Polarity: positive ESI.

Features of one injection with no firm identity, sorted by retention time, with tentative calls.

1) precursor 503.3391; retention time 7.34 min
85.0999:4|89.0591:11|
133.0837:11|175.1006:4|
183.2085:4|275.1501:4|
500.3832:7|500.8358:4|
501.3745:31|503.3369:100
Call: Small ions: 89.0591 C4H9O2+.

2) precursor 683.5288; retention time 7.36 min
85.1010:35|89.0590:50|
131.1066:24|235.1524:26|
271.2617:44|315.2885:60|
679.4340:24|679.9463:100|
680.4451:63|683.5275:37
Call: Small ions: 131.1066 C7H15O2+, 89.0590 C4H9O2+, 85.1010 C6H13+.

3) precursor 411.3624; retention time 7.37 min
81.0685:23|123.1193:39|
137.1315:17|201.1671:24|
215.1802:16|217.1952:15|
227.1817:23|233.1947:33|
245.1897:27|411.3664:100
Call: No confident match or formula.

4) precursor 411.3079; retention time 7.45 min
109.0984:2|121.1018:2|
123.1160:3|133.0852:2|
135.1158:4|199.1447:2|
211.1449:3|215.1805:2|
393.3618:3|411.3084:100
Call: Small ions: 123.1160 C9H15+.

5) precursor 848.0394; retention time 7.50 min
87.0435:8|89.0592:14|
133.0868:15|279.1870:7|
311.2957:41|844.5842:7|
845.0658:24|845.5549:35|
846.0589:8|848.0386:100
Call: Small ions: 89.0592 C4H9O2+, 87.0435 C4H7O2+.

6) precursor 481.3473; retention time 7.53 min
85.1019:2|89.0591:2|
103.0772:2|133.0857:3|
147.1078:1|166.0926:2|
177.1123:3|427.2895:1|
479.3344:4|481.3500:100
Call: Ion formula probably C26H50NaO6+. Another ion of the same compound would help confirm this.

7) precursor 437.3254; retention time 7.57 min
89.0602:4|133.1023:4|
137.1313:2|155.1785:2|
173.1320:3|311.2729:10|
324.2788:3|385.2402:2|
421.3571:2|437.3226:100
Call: Small ions: 173.1320 C13H17+, 155.1785 C11H23+, 89.0602 C4H9O2+.

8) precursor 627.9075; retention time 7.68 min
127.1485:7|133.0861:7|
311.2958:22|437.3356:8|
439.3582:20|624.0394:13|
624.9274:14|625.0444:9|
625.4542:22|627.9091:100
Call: Small ions: 133.0861 C6H13O3+, 127.1485 C9H19+.

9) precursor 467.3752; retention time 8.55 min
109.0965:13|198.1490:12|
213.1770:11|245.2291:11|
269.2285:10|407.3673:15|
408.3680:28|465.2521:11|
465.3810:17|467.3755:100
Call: Unknown.

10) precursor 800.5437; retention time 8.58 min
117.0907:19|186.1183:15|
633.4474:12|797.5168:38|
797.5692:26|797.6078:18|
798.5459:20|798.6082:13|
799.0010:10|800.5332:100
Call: Ion formula probably C43H79NO10P+.

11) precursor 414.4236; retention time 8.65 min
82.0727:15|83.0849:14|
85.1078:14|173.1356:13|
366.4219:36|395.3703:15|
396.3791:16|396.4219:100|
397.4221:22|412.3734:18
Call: Small ions: 83.0849 C6H11+.

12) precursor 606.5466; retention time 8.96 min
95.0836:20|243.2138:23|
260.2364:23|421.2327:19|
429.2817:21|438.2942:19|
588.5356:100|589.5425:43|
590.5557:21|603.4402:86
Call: Likely formula C38H71NO4 ([M+H]+, ion C38H72NO4+). Some main peaks are unassigned, so the spectrum may be mixed.
